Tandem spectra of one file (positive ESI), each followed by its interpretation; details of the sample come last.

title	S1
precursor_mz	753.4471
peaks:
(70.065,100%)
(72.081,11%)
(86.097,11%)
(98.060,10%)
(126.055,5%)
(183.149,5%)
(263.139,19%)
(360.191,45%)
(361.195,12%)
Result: Low-mass fragments fit 86.097 C5H12N+, 72.081 C4H10N+, 70.065 C4H8N+. Commonly read as 70.065 (proline immonium), though other structures fit. RT 309 s.

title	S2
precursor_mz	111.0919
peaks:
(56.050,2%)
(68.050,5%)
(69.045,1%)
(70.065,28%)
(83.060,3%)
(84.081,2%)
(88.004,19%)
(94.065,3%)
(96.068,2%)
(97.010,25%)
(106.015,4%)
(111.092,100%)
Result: Ion formula C6H11N2+; adduct and structure open. RT 544 s.

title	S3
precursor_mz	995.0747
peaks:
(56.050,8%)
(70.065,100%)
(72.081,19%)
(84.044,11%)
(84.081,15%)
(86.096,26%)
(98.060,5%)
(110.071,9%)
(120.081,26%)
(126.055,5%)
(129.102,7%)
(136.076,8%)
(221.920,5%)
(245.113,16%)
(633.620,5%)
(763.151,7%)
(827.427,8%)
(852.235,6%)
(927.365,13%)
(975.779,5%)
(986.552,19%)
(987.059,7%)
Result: Low-mass fragments fit 120.081 C8H10N+, 86.096 C5H12N+, 70.065 C4H8N+. Commonly read as 120.081 (phenylalanine immonium), 86.096 (leucine or isoleucine immonium), 70.065 (proline immonium), though other structures fit. RT 313 s.

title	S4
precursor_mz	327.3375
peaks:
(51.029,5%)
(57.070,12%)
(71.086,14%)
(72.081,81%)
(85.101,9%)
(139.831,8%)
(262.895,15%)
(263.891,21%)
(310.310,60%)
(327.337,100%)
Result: Likely palmitoylputrescine, CCCCCCCCCCCCCCCC(=O)NCCCCN or a close isomer (C20H42N2O, [M+H]+). Likely class: Fatty Acyls. RT 427 s.
Candidates for C20H42N2O [M+H]+, with the chance of each: palmitoylputrescine, CCCCCCCCCCCCCCCC(=O)NCCCCN 0.71 | other 0.29

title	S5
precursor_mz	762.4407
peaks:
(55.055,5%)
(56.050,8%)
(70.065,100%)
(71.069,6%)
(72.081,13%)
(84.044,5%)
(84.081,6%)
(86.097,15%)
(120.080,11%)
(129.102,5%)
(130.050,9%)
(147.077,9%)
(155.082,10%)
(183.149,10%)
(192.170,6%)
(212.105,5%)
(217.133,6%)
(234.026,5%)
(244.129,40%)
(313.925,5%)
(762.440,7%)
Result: Low-mass fragments fit 86.097 C5H12N+, 72.081 C4H10N+, 70.065 C4H8N+. Commonly read as 70.065 (proline immonium), though other structures fit. RT 315 s.

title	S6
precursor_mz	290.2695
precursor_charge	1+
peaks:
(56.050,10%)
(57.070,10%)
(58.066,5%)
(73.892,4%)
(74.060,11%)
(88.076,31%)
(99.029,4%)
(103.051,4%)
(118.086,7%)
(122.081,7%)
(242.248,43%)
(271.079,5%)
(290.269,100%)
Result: [M+H]+ of C16H35NO3; a weak lead is N,N-bis(2-hydroxyethyl)dodecan-1-amine oxide, CCCCCCCCCCCC[N+]([O-])(CCO)CCO or something close to it. Likely class: Organonitrogen compounds. RT 370 s.
Candidates for C16H35NO3 [M+H]+, with the chance of each: N,N-bis(2-hydroxyethyl)dodecan-1-amine oxide, CCCCCCCCCCCC[N+]([O-])(CCO)CCO 0.52 | other 0.48

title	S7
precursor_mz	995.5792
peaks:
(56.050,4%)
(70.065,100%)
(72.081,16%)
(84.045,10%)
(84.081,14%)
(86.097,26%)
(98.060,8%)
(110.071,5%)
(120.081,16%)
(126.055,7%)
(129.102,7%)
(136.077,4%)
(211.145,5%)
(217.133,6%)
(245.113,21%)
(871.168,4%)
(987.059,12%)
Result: Low-mass fragments fit 120.081 C8H10N+, 86.097 C5H12N+, 70.065 C4H8N+. Commonly read as 120.081 (phenylalanine immonium), 86.097 (leucine or isoleucine immonium), 70.065 (proline immonium), though other structures fit. RT 313 s.

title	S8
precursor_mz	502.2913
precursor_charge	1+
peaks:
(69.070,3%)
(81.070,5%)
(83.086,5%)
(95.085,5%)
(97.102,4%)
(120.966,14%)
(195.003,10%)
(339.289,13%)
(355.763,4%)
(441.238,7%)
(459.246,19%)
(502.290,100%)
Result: Ion formula C23H46NNaO7P+; adduct and structure open. Likely class: Glycerophospholipids. RT 464 s.

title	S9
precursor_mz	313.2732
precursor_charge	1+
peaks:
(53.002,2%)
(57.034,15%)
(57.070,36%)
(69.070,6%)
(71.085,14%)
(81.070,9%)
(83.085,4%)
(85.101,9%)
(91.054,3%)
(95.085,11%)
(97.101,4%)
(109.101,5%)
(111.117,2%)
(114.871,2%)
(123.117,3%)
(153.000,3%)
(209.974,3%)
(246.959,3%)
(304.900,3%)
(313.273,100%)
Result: Probably MG 16:0, C19H38O4, as [M+H-H2O]+. RT 518 s.

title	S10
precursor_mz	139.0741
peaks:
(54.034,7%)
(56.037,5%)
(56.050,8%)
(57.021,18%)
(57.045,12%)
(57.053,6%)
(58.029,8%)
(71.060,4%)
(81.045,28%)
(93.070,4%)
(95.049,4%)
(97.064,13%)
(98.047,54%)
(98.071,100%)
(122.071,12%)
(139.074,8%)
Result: Neutral losses: C2H2O to 97.064. Low-mass fragments fit 122.071 C6H8N3+, 98.071 C4H8N3+, 81.045 C4H5N2+. RT 600 s.

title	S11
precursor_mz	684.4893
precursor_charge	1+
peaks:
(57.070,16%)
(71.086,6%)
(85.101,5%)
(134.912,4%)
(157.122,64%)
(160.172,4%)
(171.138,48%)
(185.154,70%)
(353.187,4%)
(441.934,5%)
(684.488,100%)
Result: Ranked ion formulas (unconfirmed): C34H70NO12+ (80% of fragment height). Low-mass fragments fit 157.122 C9H17O2+, 71.086 C5H11+, 57.070 C4H9+. RT 508 s.

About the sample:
Organism: Pseudomonas aeruginosa
Mass spectrometer: Q Exactive
Preparation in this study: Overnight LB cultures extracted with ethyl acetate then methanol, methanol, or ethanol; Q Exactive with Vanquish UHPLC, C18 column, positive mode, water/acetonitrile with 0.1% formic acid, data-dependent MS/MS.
Material: culture
Medium: Lysogeny Broth (LB)
Extract: ethyl acetate then methanol
Health: cystic fibrosis clinical isolate
Strain: isolate VVP39
Data set: P aeruginosa specialized metabolome
